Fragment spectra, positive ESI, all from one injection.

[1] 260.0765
abundant, > 20 %: 84.045 [C4H6NO+ loss of C6H8O6],85.028 [C4H5O2+ loss of C6H9NO5],168.066 [C8H10NO3+ loss of C2H4O4],196.060 [C9H10NO4+ loss of CH2O2 + H2O],214.070 [C9H12NO5+ loss of CH2O2],242.063,260.077 [C10H14NO7+ precursor] | less abundant, 5–20 %: 84.081 [C5H10N+ loss of C5H4O7],102.055 [C4H8NO2+ loss of C6H6O5],129.102,130.050 [C5H8NO3+ loss of C5H6O4],130.106,131.108 | low abundance, ≤ 5 %: 85.047,85.085,128.071 [C6H10NO2+ loss of C4H4O5],131.034 [C5H7O4+ loss of C5H7NO3],132.091
Assignment: C10H14NO7+; most likely C10H13NO7 as [M+H]+. No structure assigned. Class: Carboxylic acids and derivatives. Eluted at 52 s. Energy setting: 32.
Structure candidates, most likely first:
- O=C(O)CCC(C(=O)O)N1C(=O)CCC1C(=O)O as [M+H]+ (in silico): 0.13
- 2-(1,3-dicarboxypropylamino)pentanedioic acid, O=C(O)CCC(NC(CCC(=O)O)C(=O)O)C(=O)O as [M+H-H2O]+: 0.05
- something else: 0.82

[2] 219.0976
abundant, > 20 %: 84.044 [C4H6NO+ loss of C4H9NO4],90.055 [C3H8NO2+ loss of C5H7NO3],130.050 [C5H8NO3+ loss of C3H7NO2],156.066 [C7H10NO3+ loss of CH5NO2],202.071 [C8H12NO5+ loss of NH3],219.097 [C8H15N2O5+ precursor]
Assignment: [M+H]+ of C8H14N2O5, probably gamma-glutamyl-beta-alanine, NC(CCC(=O)NCCC(=O)O)C(=O)O. Eluted at 56 s. Energy setting: 32.
Structure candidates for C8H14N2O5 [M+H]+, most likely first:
- gamma-glutamyl-beta-alanine, NC(CCC(=O)NCCC(=O)O)C(=O)O: 0.78
- CC(NC(=O)CCC(N)C(=O)O)C(=O)O: 0.04
- something else: 0.18

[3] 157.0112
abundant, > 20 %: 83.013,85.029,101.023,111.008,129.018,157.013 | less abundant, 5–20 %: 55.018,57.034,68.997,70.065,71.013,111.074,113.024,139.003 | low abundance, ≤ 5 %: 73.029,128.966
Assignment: Fragments with one fitting formula: 101.023 C4H5O3+, 85.029 C4H5O2+, 71.013 C3H3O2+, 57.034 C3H5O+, 55.018 C3H3O+. Eluted at 50 s. Energy setting: 32.

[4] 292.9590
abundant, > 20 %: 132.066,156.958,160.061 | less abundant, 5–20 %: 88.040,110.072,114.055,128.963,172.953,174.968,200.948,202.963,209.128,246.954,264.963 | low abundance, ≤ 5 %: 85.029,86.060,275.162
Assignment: Probably not a sample metabolite as such: iron adduct ion, FeC7H9O9+. This scan alone may not settle the call. The spectrum may be mixed. Eluted at 50 s. Energy setting: 32.

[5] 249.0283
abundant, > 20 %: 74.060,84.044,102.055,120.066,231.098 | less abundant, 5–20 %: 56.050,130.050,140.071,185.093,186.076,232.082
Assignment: Fragments with one fitting formula: 140.071 C7H10NO2+, 130.050 C5H8NO3+, 102.055 C4H8NO2+, 84.044 C4H6NO+, 74.060 C3H8NO+, 56.050 C3H6N+. The spectrum may be mixed. Eluted at 49 s. Energy setting: 32.

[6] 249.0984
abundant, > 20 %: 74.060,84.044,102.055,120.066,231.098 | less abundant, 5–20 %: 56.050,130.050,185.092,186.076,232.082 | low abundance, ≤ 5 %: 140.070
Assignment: Ion formula probably C11H13N4O3+. This spectrum alone may not be enough to confirm it. The spectrum may be mixed. Eluted at 53 s. Energy setting: 32.

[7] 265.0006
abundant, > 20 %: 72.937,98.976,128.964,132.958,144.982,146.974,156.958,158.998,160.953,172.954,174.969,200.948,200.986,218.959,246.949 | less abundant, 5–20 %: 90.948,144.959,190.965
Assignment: Reads as inorganic or metal-containing ion. Eluted at 49 s. Energy setting: 32.

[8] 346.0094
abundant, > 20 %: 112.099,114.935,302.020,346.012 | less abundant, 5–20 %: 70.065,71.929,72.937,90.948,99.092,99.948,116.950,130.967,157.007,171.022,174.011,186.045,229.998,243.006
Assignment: Probably not a sample metabolite as such: iron adduct ion, FeC10H14N2O8+. Eluted at 48 s. Energy setting: 32.

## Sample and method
Sample origin: Homo sapiens
MS platform: Thermo Q Exactive HF-X Orbitrap
Preparation in this study: Seminal plasma (50 µL) extracted with methanol containing tryptophan-d5, dried, reconstituted in water-methanol; reversed-phase UPLC HSS T3 C18, Q Exactive HF-X Orbitrap.
Material: seminal plasma
Clinical group: low semen quality
Birth outcome: Not-live birth
Sample: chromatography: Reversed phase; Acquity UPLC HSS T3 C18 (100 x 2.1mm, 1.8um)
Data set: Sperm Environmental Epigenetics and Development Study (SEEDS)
